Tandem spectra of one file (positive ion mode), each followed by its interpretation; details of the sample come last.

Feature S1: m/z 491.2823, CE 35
(105.0699,100) [C8H9+]
(89.0597,52) [C4H9O2+]
(121.0649,31) [C8H9O+]
(133.0860,31)
(177.1123,14) [C8H17O4+]
(87.0441,11) [C4H7O2+]
(165.0912,8) [C10H13O2+]
(73.0284,7) [C3H5O2+]
(147.0806,6) [C10H11O+]
(70.0651,5)
(221.1388,5) [C10H21O5+]
(269.1543,5) [C18H21O2+]
(95.0490,4) [C6H7O+]
(149.0963,4)
(71.0856,4)
(225.1277,4)
(106.0734,4)
(131.0705,4)
(93.0700,4)
(91.0541,3)
(128.0708,3)
(103.0542,3)
Annotation?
Best ion formula, uncertain: C22H44NaO10+. This ion alone may not settle the call. tR 1.8 min.

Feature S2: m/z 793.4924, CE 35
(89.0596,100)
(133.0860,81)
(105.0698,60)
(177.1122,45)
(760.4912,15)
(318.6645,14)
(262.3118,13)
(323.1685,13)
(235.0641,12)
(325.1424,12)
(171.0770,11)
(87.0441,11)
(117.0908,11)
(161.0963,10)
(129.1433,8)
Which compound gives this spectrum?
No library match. No confident formula. Fragments with one fitting formula: 105.0698 C8H9+, 89.0596 C4H9O2+, 87.0441 C4H7O2+. The spectrum may be mixed. tR 1.9 min.

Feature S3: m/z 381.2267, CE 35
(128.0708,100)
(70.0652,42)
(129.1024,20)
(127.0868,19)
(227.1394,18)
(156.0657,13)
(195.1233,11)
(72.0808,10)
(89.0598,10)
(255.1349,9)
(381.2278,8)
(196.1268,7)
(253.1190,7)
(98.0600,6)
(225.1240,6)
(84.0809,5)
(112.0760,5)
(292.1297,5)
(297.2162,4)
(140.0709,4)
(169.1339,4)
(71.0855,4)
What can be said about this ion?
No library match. No confident formula. Fragments with one fitting formula: 156.0657 C7H10NO3+, 129.1024 C6H13N2O+, 128.0708 C6H10NO2+, 127.0868 C6H11N2O+, 98.0600 C5H8NO+, 89.0598 C4H9O2+, 84.0809 C5H10N+, 72.0808 C4H10N+, 70.0652 C4H8N+. tR 1.8 min.

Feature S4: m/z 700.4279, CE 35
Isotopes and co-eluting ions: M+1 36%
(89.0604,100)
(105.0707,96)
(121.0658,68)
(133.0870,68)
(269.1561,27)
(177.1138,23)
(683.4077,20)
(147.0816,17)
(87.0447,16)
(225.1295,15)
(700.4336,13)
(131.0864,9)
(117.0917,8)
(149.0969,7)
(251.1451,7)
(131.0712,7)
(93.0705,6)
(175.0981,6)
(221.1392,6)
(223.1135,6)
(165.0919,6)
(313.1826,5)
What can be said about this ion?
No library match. No confident formula. Fragments with one fitting formula: 117.0917 C6H13O2+, 93.0705 C7H9+, 89.0604 C4H9O2+, 87.0447 C4H7O2+. tR 1.8 min.

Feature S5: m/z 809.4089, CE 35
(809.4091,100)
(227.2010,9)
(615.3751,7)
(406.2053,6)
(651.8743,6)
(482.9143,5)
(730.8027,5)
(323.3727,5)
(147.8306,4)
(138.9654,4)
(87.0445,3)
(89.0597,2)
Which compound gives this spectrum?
Best ion formula, uncertain: C40H66KO14+. This ion alone may not settle the call. tR 1.8 min.

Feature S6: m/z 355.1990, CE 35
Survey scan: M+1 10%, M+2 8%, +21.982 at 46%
(129.1023,100) [C6H13N2O+]
(128.0706,74) [C6H10NO2+]
(72.0807,30) [C4H10N+]
(70.0651,15) [C4H8N+]
(227.1029,13) [C10H15N2O4+]
(199.1079,10) [C9H15N2O3+]
(156.0656,7) [C7H10NO3+]
(242.1501,5) [C11H20N3O3+]
(86.0964,3)
(86.0600,3)
(284.1241,3)
(337.1877,3)
(98.0602,2)
(84.0808,2)
(139.0866,2)
(127.0866,2)
(103.0754,2)
(169.1338,1)
(268.1668,1)
(183.1494,1)
(145.0968,1)
(112.0756,1)
Which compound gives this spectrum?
Best ion formula, uncertain: C16H27N4O5+. This ion alone may not settle the call. tR 1.8 min.

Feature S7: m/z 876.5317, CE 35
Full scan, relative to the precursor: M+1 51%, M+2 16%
(105.0698,100) [C8H9+]
(133.0860,91)
(121.0648,67) [C8H9O+]
(876.5330,48) [C44H78NO16+ precursor]
(177.1122,48) [C8H17O4+]
(269.1542,32) [C18H21O2+]
(859.5074,26) [C44H75O16+ (loss of NH3)]
(225.1275,22) [C16H17O+]
(131.0856,16) [C10H11+]
(859.6348,15)
(131.0704,14) [C6H11O3+]
(147.0806,13) [C10H11O+]
(175.0966,13) [C8H15O4+]
(221.1385,12) [C10H21O5+]
(269.2843,11) [C18H37O+]
(535.4917,11)
(826.0305,10)
(382.9548,10)
(223.1115,10) [C16H15O+]
(371.3768,10)
(245.0783,9)
(280.8459,9)
Best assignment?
Best ion formula, uncertain: C44H78NO16+. tR 1.8 min.
Ranked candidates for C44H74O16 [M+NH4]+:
  OCCOCCOCCOCCOCCOCCOCCOCCOCCOCCOCCOCCOCCOCCOCCOc1ccc(CCc2ccccc2)cc1 (in silico): 6%
  CC(c1ccccc1)c1ccc(OCCOCCOCCOCCOCCOCCOCCOCCOCCOCCOCCOCCOCCOCCOCCO)cc1 (in silico): 4%
  not listed: 90%

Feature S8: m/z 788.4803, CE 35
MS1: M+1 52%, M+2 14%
(105.0699,100) [C8H9+]
(133.0860,85)
(89.0597,77) [C4H9O2+]
(121.0648,69) [C8H9O+]
(788.4789,44) [C40H70NO14+ precursor]
(269.1541,41) [C18H21O2+]
(177.1123,39) [C8H17O4+]
(771.4543,27) [C40H67O14+ (loss of NH3)]
(147.0806,21) [C10H11O+]
(87.0440,18) [C4H7O2+]
(131.0856,16) [C10H11+]
(225.1275,15) [C16H17O+]
(313.1805,12) [C20H25O3+]
(221.1384,10) [C10H21O5+]
(131.0704,9) [C6H11O3+]
(223.1119,9) [C16H15O+]
(175.0965,8) [C8H15O4+]
(165.0913,8) [C10H13O2+]
(117.0912,8) [C6H13O2+]
(251.1431,8) [C18H19O+]
(771.5818,7)
(149.0964,7) [C10H13O+]
Identity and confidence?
Likely formula C40H66O14 ([M+NH4]+, ion C40H70NO14+). tR 1.8 min.

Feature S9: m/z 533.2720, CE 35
(533.2709,100) [C27H42NaO9+ precursor]
(89.0598,42) [C4H9O2+]
(133.0861,34)
(177.1123,17) [C8H17O4+]
(73.0284,8) [C3H5O2+]
(87.0441,7) [C4H7O2+]
(71.0855,7) [C5H11+]
(251.8632,6)
(167.9310,5)
(348.7060,5)
(246.1492,5)
(275.1262,5) [C14H20NaO4+]
(311.0287,4)
Which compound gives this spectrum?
Best ion formula, uncertain: C27H42NaO9+. The call may need more than this one scan. tR 1.8 min.

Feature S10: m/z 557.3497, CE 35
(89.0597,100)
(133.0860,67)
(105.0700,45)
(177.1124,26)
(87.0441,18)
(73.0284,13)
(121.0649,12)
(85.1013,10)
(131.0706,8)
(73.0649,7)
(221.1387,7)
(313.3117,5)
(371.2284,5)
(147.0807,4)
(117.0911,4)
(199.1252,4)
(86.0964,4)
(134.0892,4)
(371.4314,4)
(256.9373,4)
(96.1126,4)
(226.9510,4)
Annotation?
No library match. Candidate ion formulas, none certain: C33H49O7+ (80% of fragment height). Fragments with one fitting formula: 131.0706 C6H11O3+, 121.0649 C8H9O+, 105.0700 C8H9+, 89.0597 C4H9O2+, 87.0441 C4H7O2+, 85.1013 C6H13+, 73.0649 C4H9O+, 73.0284 C3H5O2+. The spectrum may be mixed. tR 1.8 min.

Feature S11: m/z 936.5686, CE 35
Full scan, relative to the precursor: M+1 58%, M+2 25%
(105.0699,100) [C8H9+]
(225.1278,49) [C16H17O+]
(133.0860,38)
(936.5697,30) [C45H87KNO16+ precursor]
(373.2175,27) [C26H29O2+]
(147.0805,26) [C10H11O+]
(177.1123,17) [C8H17O4+]
(919.5428,11) [C45H84KO16+ (loss of NH3)]
(121.0648,9) [C8H9O+]
(131.0857,8) [C10H11+]
(251.1434,8) [C18H19O+]
(269.1540,8) [C18H21O2+]
(249.1275,7) [C18H17O+]
(329.1903,6) [C24H25O+]
(223.1124,6) [C16H15O+]
(815.4788,5)
(149.0962,5) [C10H13O+]
(103.0540,4) [C8H7+]
(95.0490,4) [C6H7O+]
(289.1483,4)
(568.9266,4)
(488.9774,3)
What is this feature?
Best ion formula, uncertain: C45H87KNO16+. This ion alone may not settle the call. tR 1.9 min.

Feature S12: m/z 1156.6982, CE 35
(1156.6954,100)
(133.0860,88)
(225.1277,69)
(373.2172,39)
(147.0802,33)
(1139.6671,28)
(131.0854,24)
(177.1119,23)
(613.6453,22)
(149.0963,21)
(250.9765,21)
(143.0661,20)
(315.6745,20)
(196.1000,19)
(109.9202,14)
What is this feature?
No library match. No confident formula. Neutral losses: NH3 to 1139.6671. Fragments with one fitting formula: 149.0963 C10H13O+, 131.0854 C10H11+. tR 1.8 min.

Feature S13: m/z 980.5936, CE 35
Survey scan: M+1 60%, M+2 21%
(105.0699,100) [C8H9+]
(225.1278,49) [C16H17O+]
(980.5956,41) [C47H91KNO17+ precursor]
(133.0860,39)
(373.2177,34) [C26H29O2+]
(147.0805,29) [C10H11O+]
(177.1124,19) [C8H17O4+]
(963.5674,18) [C47H88KO17+ (loss of NH3)]
(251.1436,11) [C18H19O+]
(131.0857,10) [C10H11+]
(221.1379,8) [C10H21O5+]
(269.1544,7) [C18H21O2+]
(121.0648,7) [C8H9O+]
(859.5084,6)
(617.9846,6)
(244.0156,5)
(117.0911,5) [C6H13O2+]
(698.6013,5)
(197.9170,5)
(182.7935,4)
(133.1222,4)
What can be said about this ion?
Best ion formula, uncertain: C47H91KNO17+. This ion alone may not settle the call. tR 1.9 min.

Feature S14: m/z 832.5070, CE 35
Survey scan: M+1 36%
(105.0699,100) [C8H9+]
(133.0860,95)
(121.0648,71) [C8H9O+]
(89.0597,70) [C4H9O2+]
(832.5027,39) [C42H74NO15+ precursor]
(269.1541,38) [C18H21O2+]
(177.1123,37) [C8H17O4+]
(815.4810,27) [C42H71O15+ (loss of NH3)]
(225.1277,17) [C16H17O+]
(147.0805,16) [C10H11O+]
(175.0967,12) [C8H15O4+]
(131.0856,12) [C10H11+]
(131.0703,11) [C6H11O3+]
(313.1800,10) [C20H25O3+]
(221.1387,9) [C10H21O5+]
(165.0910,9) [C10H13O2+]
(91.0541,8) [C7H7+]
(251.1434,8) [C18H19O+]
(309.1914,7) [C14H29O7+]
(117.0911,7) [C6H13O2+]
(149.0962,6) [C10H13O+]
(283.1759,6) [C12H27O7+]
Identity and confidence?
Likely formula C42H70O15 ([M+NH4]+, ion C42H74NO15+). tR 1.8 min.

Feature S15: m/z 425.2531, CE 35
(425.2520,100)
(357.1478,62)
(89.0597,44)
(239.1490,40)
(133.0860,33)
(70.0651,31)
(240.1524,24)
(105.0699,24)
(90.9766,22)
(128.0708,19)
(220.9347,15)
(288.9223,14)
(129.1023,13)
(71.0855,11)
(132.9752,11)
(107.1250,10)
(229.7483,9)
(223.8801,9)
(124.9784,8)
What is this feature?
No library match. No confident formula. Fragments with one fitting formula: 129.1023 C6H13N2O+, 128.0708 C6H10NO2+, 105.0699 C8H9+, 89.0597 C4H9O2+, 71.0855 C5H11+, 70.0651 C4H8N+. tR 1.9 min.

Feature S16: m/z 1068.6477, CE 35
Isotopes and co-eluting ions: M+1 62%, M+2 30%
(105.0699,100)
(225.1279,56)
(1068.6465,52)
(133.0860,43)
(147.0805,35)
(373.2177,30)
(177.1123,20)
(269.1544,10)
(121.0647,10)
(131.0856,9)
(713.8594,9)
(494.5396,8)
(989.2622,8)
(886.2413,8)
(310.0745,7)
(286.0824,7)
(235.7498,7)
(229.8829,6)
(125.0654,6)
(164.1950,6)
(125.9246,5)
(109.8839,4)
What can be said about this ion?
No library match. No confident formula. Fragments with one fitting formula: 131.0856 C10H11+, 121.0647 C8H9O+, 105.0699 C8H9+. tR 1.8 min.

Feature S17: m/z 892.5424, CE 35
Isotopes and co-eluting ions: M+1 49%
(105.0699,100) [C8H9+]
(225.1277,48) [C16H17O+]
(133.0860,39)
(373.2177,26) [C26H29O2+]
(147.0806,26) [C10H11O+]
(892.5468,24) [C48H78NO14+ precursor]
(177.1123,13)
(121.0648,11) [C8H9O+]
(131.0855,11) [C10H11+]
(875.5152,10) [C48H75O14+ (loss of NH3)]
(269.1539,8) [C18H21O2+]
(771.4514,7) [C40H67O14+]
(149.0961,6) [C10H13O+]
(251.1432,6) [C18H19O+]
(131.0704,5) [C6H11O3+]
(103.0541,5) [C8H7+]
(175.0964,5) [C8H15O4+]
(249.1276,4)
(223.1124,3)
(329.1921,3)
(95.0492,3)
(129.0701,3)
Which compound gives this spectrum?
Best ion formula, uncertain: C48H78NO14+. tR 1.9 min.
Ranked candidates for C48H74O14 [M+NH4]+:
  CC(c1ccccc1)c1ccc(OCCOCCOCCOCCOCCOCCOCCOCCOCCOCCOCCOCCOCCO)c(C(C)c2ccccc2)c1: 23%
  not listed: 77%

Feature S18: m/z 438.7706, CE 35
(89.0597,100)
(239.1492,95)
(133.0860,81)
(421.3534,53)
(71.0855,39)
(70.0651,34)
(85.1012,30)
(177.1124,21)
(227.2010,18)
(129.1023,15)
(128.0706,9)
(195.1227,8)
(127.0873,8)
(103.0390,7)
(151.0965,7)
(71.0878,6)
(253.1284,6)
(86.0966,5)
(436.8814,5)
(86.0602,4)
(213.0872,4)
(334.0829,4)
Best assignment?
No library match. No confident formula. Fragments with one fitting formula: 129.1023 C6H13N2O+, 128.0706 C6H10NO2+, 127.0873 C6H11N2O+, 103.0390 C4H7O3+, 89.0597 C4H9O2+, 86.0966 C5H12N+, 85.1012 C6H13+, 71.0855 C5H11+, 70.0651 C4H8N+. The spectrum may be mixed. tR 1.8 min.

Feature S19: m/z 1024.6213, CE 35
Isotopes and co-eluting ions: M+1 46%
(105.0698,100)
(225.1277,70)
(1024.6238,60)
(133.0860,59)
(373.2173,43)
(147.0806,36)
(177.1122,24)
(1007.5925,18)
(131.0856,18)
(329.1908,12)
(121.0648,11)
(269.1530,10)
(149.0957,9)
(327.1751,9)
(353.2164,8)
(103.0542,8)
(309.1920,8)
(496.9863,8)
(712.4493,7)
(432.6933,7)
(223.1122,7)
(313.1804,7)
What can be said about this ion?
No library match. No confident formula. Neutral losses: NH3 to 1007.5925. Fragments with one fitting formula: 131.0856 C10H11+, 121.0648 C8H9O+, 105.0698 C8H9+, 103.0542 C8H7+. tR 1.8 min.

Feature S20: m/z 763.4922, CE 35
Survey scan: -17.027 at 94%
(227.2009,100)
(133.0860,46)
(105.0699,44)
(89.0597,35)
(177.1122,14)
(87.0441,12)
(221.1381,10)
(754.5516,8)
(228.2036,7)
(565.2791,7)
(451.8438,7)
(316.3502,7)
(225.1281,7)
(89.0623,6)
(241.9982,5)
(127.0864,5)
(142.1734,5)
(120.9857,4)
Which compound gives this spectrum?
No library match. No confident formula. Fragments with one fitting formula: 105.0699 C8H9+, 89.0597 C4H9O2+, 87.0441 C4H7O2+. tR 1.8 min.

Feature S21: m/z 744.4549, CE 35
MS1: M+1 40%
(105.0699,100) [C8H9+]
(133.0860,85)
(89.0597,71) [C4H9O2+]
(121.0649,65) [C8H9O+]
(269.1541,42) [C18H21O2+]
(744.4547,35) [C38H66NO13+ precursor]
(177.1124,31) [C8H17O4+]
(727.4274,27) [C38H63O13+ (loss of NH3)]
(225.1277,20) [C16H17O+]
(147.0806,19) [C10H11O+]
(87.0440,13) [C4H7O2+]
(131.0857,13) [C10H11+]
(251.1434,13) [C18H19O+]
(175.0968,12) [C8H15O4+]
(313.1808,11) [C20H25O3+]
(131.0702,10) [C6H11O3+]
(149.0964,10) [C10H13O+]
(221.1389,9) [C10H21O5+]
(283.1759,8) [C12H27O7+]
(223.1119,8) [C16H15O+]
(727.5587,8)
(117.0910,6) [C6H13O2+]
Best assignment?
Likely formula C38H62O13 ([M+NH4]+, ion C38H66NO13+). tR 1.8 min.

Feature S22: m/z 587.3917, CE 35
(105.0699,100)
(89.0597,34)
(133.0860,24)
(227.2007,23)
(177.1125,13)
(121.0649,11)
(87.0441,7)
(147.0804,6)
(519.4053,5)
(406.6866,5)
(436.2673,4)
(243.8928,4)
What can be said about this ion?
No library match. Candidate ion formulas, none certain: C33H56NaO7+ (87% of fragment height). Fragments with one fitting formula: 121.0649 C8H9O+, 105.0699 C8H9+, 89.0597 C4H9O2+, 87.0441 C4H7O2+. The spectrum may be mixed. tR 1.9 min.

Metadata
Organism or sample type: Homo sapiens
MS platform: Obitrap ID-X Tribrid
Clinical group: deceased body donor
Material: tibial bone
Method: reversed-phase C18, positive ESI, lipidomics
Decomposition stage: Fresh
Time: 2-10 days (fresh, pre-placement)
Data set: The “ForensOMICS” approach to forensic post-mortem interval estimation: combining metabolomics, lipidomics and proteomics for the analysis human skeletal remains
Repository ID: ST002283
